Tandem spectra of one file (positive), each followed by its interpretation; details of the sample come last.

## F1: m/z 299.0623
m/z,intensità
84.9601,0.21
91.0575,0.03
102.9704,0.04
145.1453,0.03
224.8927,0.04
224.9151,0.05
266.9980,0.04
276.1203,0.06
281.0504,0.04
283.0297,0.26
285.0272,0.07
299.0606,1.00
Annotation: Reads as metal adduct ion. This scan alone may not settle the call. tR 93 s.

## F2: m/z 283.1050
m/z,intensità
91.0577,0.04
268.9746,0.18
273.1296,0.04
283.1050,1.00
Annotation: The ion is C14H16N2NaO3+. This ion alone may not settle the call. tR 94 s.

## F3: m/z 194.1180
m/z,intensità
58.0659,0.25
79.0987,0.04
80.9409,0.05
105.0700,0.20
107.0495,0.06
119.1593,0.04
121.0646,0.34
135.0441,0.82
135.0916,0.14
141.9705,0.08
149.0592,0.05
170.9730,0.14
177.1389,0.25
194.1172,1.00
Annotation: Ion C11H16NO2+, likely [M+H]+ of C11H15NO2; structure open. tR 95 s.
Peak formulas, by exact mass: 58.0659 C3H8N+; 105.0700 C8H9+; 107.0495 C7H7O+; 121.0646 C8H9O+; 135.0441 C8H7O2+; 149.0592 C9H9O2+; 194.1172 C11H16NO2+ precursor

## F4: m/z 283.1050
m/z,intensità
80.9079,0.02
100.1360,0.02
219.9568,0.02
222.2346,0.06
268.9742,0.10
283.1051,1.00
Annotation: The ion is C14H16N2NaO3+. This ion alone may not settle the call. tR 99 s.

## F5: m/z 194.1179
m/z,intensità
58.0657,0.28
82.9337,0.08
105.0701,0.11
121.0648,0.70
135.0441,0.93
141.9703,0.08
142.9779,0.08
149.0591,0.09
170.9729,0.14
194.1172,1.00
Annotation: Ion C11H16NO2+, likely [M+H]+ of C11H15NO2; structure open. tR 100 s.
Peak formulas, by exact mass: 58.0657 C3H8N+; 105.0701 C8H9+; 121.0648 C8H9O+; 135.0441 C8H7O2+; 149.0591 C9H9O2+; 194.1172 C11H16NO2+ precursor

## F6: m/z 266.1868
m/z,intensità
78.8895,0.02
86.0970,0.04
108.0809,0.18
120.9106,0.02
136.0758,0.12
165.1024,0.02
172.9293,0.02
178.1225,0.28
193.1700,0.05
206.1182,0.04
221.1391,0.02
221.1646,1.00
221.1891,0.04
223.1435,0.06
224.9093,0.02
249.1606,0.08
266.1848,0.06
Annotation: Best ion formula, uncertain: C14H24N3O2+. tR 101 s.
Peak formulas, by exact mass: 86.0970 C5H12N+; 108.0809 C7H10N+; 136.0758 C8H10NO+; 178.1225 C11H16NO+; 193.1700 C12H21N2+; 206.1182 C12H16NO2+; 221.1646 C13H21N2O+; 223.1435 C12H19N2O2+; 249.1606 C14H21N2O2+; 266.1848 C14H24N3O2+ precursor

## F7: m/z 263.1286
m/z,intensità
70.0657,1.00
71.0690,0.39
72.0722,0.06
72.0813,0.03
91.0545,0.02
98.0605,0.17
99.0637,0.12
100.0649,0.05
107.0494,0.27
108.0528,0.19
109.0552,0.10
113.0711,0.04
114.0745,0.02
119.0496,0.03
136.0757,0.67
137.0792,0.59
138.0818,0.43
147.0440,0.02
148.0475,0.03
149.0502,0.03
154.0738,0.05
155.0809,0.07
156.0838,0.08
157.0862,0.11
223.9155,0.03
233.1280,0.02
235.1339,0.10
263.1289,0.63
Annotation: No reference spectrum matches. No formula scored well. Losses from the precursor: CO to 235.1339. Small ions: 157.0862 C8H13O3+, 107.0494 C7H7O+, 98.0605 C5H8NO+. tR 101 s.

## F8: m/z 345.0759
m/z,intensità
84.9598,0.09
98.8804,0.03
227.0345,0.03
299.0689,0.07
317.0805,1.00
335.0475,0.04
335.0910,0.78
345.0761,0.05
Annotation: Best ion formula, uncertain: C21H13O5+. tR 101 s.
Peak formulas, by exact mass: 317.0805 C20H13O4+; 345.0761 C21H13O5+ precursor

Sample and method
Species: Escherichia coli
Instrument: Q Exactive HF
Preparation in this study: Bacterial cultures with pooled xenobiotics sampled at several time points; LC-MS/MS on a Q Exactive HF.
Method: Q Exactive HF
Time: time point 8
Project: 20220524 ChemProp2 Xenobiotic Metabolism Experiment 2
